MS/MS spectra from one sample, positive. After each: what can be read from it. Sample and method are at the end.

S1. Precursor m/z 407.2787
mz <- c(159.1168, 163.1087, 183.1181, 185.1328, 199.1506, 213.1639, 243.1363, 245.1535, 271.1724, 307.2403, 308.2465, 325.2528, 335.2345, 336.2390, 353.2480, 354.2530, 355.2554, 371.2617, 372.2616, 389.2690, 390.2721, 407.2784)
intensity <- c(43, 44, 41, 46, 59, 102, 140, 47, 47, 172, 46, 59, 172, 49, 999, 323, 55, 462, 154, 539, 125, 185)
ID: [M+H]+ of C24H38O5; best candidate, uncertain: 3-alpha-7-beta-12-keto, CC(CCC(=O)O)C1CCC2C3C(O)CC4CC(O)CCC4(C)C3CC(=O)C12C. It comes off at 4.2 min.
Ranked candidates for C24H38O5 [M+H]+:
  3-alpha-7-beta-12-keto, CC(CCC(=O)O)C1CCC2C3C(O)CC4CC(O)CCC4(C)C3CC(=O)C12C 0.56
  3alpha,12beta-Dihydroxy-11-oxo-5beta-cholan-24-oic Acid, CC(CCC(=O)O)C1CCC2C3CCC4CC(O)CCC4(C)C3C(=O)C(O)C12C 0.05
  CC(CCC(=O)O)C1CC(=O)C2C3CCC4CC(O)CCC4(C)C3CC(O)C12C 0.04
  not listed 0.35
Annotated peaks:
  407.2784 C24H39O5+ precursor
  389.2690 C24H37O4+ loss of H2O
  353.2480 C24H33O2+ loss of 3 H2O
  335.2345 C24H31O+ loss of H8O4
  325.2528 C23H33O+ loss of CH6O4
  307.2403 C23H31+
  245.1535 C16H21O2+
  213.1639 C16H21+
  185.1328 C14H17+
  183.1181 C14H15+
  159.1168 C12H15+

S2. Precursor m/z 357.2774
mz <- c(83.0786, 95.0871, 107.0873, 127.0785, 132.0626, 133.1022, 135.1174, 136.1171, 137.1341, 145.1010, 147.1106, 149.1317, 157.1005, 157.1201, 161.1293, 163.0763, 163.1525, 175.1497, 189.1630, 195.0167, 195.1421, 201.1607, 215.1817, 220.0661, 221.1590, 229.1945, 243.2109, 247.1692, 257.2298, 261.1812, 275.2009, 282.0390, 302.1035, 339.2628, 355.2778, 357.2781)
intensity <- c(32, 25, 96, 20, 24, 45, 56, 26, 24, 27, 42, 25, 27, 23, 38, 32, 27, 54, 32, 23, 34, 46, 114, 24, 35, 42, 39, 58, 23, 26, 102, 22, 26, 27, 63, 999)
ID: Tentative composition C24H37O2+. It comes off at 4.4 min.

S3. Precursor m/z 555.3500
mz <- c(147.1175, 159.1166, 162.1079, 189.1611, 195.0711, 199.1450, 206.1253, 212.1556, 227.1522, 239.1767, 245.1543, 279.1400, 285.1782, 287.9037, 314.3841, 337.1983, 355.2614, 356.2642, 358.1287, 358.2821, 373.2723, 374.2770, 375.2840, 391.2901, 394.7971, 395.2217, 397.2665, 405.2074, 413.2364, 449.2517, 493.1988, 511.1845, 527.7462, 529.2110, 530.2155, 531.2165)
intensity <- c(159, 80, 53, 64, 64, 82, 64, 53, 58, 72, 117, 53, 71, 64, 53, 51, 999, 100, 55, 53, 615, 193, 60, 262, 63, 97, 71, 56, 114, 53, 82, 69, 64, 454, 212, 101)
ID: Tentative composition C30H51O9+. A better scan would help confirm this. Some main peaks are unassigned, so the spectrum may be mixed. It comes off at 4.5 min.

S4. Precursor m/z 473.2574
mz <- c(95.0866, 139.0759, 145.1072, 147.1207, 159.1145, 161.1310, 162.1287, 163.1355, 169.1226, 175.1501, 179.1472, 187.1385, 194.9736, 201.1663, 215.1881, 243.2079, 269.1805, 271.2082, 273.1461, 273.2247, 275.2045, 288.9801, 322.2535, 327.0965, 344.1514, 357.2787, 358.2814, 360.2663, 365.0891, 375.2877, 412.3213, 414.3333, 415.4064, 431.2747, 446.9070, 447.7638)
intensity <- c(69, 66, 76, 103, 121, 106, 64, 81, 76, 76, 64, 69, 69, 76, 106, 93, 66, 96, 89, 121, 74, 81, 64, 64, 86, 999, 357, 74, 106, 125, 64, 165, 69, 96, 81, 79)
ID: Likely formula C24H40O7S ([M+H]+, ion C24H41O7S+). It comes off at 4.4 min.

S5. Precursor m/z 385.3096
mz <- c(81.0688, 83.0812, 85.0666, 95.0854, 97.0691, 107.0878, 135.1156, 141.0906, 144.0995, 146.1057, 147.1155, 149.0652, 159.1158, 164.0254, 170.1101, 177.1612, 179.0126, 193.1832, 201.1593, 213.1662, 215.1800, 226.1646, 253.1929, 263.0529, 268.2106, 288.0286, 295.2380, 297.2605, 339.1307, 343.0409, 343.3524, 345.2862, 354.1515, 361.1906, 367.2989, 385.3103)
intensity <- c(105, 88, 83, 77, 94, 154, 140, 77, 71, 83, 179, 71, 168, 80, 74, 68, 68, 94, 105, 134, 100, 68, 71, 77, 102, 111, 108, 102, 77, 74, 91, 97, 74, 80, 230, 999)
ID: Tentative composition C26H41O2+. It comes off at 4.5 min.

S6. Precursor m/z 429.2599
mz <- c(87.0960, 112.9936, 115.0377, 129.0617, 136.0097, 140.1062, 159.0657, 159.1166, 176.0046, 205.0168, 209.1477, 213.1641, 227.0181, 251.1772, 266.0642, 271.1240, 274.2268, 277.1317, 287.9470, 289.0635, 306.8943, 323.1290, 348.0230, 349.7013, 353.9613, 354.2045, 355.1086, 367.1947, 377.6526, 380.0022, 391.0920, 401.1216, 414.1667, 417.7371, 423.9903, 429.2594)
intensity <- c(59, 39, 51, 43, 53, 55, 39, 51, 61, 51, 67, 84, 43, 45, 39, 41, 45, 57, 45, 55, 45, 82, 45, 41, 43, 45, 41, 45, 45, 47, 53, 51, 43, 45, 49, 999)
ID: Tentative composition C24H38NaO5+. A better scan would help confirm this. It comes off at 4.3 min.

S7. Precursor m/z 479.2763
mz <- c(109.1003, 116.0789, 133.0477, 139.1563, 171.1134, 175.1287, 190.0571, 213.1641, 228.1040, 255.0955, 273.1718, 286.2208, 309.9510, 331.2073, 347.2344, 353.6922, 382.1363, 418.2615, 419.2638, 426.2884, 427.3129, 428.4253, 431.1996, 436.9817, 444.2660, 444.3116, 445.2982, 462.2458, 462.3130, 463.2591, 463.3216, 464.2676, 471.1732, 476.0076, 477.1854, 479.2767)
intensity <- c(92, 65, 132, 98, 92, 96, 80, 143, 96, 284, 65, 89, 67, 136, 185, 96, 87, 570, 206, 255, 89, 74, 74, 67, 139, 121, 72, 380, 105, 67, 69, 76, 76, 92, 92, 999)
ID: Tentative composition C25H39N2O7+. A better scan would help confirm this. It comes off at 4.3 min.

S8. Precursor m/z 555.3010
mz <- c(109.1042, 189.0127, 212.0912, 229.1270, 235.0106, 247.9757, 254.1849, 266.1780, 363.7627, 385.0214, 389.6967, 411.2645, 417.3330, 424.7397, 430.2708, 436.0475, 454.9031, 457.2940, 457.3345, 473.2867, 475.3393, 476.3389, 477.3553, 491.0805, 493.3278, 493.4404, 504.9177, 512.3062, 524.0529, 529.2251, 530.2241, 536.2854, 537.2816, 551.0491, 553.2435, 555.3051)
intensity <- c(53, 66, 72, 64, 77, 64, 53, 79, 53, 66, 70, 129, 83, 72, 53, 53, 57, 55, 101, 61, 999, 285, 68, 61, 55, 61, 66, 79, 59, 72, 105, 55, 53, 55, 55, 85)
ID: Tentative composition C27H48NaO8S+. A better scan would help confirm this. It comes off at 4.2 min.
Annotated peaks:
  537.2816 C27H46NaO7S+ loss of H2O
  475.3393 C27H48NaO5+ loss of SO3
  417.3330 C25H46NaO3+
  229.1270 C12H21O2S+

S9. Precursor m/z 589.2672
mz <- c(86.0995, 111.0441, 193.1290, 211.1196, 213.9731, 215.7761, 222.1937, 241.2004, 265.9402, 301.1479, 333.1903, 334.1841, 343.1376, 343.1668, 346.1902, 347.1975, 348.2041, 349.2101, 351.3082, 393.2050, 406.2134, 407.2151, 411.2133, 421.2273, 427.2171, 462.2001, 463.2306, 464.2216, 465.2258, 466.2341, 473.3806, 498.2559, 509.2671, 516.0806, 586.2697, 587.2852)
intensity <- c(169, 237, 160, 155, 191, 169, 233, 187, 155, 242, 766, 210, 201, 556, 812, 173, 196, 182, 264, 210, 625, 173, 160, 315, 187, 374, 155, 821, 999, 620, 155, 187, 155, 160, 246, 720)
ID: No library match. Formula: undetermined. Precursor loses C6H10O5 to 427.2171. It comes off at 4.2 min.

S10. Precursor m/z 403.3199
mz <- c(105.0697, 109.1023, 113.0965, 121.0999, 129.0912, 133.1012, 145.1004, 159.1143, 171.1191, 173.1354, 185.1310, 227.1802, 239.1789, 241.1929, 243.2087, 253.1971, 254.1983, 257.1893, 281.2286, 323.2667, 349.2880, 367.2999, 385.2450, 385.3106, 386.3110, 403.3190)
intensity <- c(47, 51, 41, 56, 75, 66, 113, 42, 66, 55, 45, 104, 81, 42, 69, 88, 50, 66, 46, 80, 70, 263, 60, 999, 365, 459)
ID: Tentatively CC(CCC(O)CCO)C1CCC2C3C(O)CC4CC(O)CCC4(C)C3CC(O)C12C or a related isomer (C26H46O5, [M+H-2H2O]+). Class: Steroids and steroid derivatives. It comes off at 4.5 min.
Annotated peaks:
  403.3190 C26H43O3+ precursor
  385.3106 C26H41O2+ loss of H2O
  367.2999 C26H39O+ loss of 2 H2O
  349.2880 C26H37+ loss of 3 H2O
  257.1893 C18H25O+
  227.1802 C17H23+
  145.1004 C11H13+
  133.1012 C10H13+
  129.0912 C7H13O2+
  121.0999 C9H13+
  113.0965 C7H13O+
  109.1023 C8H13+
  105.0697 C8H9+

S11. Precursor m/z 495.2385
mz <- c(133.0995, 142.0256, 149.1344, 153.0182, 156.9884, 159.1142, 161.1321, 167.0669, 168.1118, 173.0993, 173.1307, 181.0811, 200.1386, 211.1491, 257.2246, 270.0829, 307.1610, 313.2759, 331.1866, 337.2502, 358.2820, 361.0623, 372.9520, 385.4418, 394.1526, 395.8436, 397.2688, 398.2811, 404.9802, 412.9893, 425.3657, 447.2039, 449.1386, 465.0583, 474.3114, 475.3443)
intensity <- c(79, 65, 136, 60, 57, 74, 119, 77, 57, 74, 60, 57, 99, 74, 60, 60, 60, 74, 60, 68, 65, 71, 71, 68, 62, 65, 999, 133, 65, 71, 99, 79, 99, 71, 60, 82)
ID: Likely formula C24H40O7S ([M+Na]+, ion C24H40NaO7S+). A better scan would help confirm this. It comes off at 4.4 min.
Ranked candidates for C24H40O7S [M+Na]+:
  CC(CCC(=O)O)C1CCC2C3CCC4CC(OS(=O)(=O)O)CCC4(C)C3CC(O)C12C 0.18
  Chenodeoxycholic acid sulfate, CC(CCC(=O)O)C1CCC2C3C(OS(=O)(=O)O)CC4CC(O)CCC4(C)C3CCC12C 0.04
  deoxycholic acid 12-sulfate, CC(CCC(=O)O)C1CCC2C3CCC4CC(O)CCC4(C)C3CC(OS(=O)(=O)O)C12C 0.04
  not listed 0.74
Annotated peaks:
  397.2688 C24H38NaO3+ loss of H2O4S
  337.2502 C22H34NaO+
  331.1866 C18H28NaO4+
  313.2759 C19H37O3+
  173.0993 C9H17OS+
  167.0669 C7H12NaO3+
  161.1321 C12H17+
  153.0182 C7H5O4+

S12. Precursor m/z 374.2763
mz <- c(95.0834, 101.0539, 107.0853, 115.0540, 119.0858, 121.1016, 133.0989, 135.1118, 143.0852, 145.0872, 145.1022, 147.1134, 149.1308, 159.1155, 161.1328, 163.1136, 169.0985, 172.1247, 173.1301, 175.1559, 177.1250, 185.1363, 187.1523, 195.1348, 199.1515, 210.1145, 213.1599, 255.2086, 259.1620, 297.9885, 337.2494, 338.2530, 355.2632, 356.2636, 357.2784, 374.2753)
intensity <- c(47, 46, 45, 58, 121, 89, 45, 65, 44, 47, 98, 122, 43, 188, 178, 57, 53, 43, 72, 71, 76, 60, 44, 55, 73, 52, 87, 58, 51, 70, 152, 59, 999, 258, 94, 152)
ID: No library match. Formula: undetermined. Fragments with one fitting formula: 161.1328 C12H17+, 145.1022 C11H13+, 135.1118 C5H15N2O2+, 121.1016 C9H13+, 119.0858 C9H11+, 115.0540 C9H7+. It comes off at 4.4 min.

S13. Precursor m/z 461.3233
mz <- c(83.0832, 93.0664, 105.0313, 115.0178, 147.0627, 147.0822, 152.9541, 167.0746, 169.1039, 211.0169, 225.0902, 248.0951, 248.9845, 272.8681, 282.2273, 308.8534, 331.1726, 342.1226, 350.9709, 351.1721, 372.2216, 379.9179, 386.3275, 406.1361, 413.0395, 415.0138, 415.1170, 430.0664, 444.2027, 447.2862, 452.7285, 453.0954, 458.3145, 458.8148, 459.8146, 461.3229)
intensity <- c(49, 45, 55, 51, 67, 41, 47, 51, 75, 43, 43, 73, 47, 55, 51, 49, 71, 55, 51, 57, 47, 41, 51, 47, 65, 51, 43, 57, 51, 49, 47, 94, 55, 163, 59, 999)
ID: Tentative composition C28H45O5+. A better scan would help confirm this. It comes off at 4.5 min.

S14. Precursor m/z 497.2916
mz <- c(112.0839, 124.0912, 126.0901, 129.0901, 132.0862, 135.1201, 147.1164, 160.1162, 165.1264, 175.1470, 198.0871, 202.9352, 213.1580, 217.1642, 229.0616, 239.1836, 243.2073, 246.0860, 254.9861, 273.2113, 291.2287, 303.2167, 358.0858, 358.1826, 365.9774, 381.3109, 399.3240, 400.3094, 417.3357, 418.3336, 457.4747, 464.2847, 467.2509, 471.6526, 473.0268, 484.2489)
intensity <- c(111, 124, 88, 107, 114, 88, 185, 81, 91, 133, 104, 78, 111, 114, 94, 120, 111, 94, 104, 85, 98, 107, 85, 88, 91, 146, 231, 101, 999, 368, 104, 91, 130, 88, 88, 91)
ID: Composition C27H45O6S+; not identified further. A better scan would help confirm this. It comes off at 4.2 min.
Annotated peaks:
  417.3357 C27H45O3+ loss of SO3
  399.3240 C27H43O2+ loss of H2O4S
  239.1836 C15H27S+
  175.1470 C13H19+
  165.1264 C11H17O+
  147.1164 C11H15+
  129.0901 C7H13O2+

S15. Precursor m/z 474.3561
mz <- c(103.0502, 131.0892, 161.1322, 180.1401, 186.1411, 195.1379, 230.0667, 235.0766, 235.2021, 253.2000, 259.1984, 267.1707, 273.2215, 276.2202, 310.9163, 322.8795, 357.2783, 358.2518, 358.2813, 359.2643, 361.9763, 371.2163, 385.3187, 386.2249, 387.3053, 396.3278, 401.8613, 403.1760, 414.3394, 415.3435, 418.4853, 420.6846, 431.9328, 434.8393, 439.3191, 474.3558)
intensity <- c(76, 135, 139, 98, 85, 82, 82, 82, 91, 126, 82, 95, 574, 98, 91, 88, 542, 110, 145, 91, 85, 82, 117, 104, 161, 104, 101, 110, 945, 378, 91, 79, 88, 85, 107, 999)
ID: Tentative composition C29H48NO4+. A better scan would help confirm this. It comes off at 4.5 min.
Annotated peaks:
  474.3558 C29H48NO4+ precursor
  439.3191 C29H43O3+ loss of H2O + NH3
  414.3394 C27H44NO2+ loss of C2H4O2
  396.3278 C27H42NO+ loss of C2H6O3
  358.2518 C26H32N+
  357.2783 C24H37O2+
  273.2215 C19H29O+
  195.1379 C12H19O2+
  161.1322 C12H17+

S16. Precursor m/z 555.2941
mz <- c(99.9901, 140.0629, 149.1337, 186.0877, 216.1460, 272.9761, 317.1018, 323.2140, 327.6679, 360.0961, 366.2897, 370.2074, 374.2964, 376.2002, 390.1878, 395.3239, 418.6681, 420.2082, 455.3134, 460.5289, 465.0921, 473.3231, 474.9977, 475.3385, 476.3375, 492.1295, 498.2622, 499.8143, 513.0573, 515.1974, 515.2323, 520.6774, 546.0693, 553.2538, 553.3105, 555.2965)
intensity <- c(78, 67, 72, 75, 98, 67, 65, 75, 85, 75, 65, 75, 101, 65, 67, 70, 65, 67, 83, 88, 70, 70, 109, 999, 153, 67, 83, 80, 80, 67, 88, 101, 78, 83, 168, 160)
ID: Tentative composition C27H48NaO8S+. A better scan would help confirm this. It comes off at 4.2 min.
Annotated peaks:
  555.2965 C27H48NaO8S+ precursor
  475.3385 C27H48NaO5+ loss of SO3
  473.3231 C27H46NaO5+ loss of H2O3S
  317.1018 C12H22NaO6S+
  149.1337 C11H17+

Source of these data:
Organism: Homo sapiens
Mass spectrometer: impact
Study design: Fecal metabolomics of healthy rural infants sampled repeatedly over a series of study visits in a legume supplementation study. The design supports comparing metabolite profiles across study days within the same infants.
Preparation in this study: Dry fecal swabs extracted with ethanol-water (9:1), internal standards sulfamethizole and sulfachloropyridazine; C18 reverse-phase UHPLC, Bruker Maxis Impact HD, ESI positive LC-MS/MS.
This injection: material: feces; extract: ethanol-water (9:1); clinical group: healthy; method: C18 reverse phase, ESI positive, Maxis Impact HD; time: day 2
Title: Malawi Legume Study
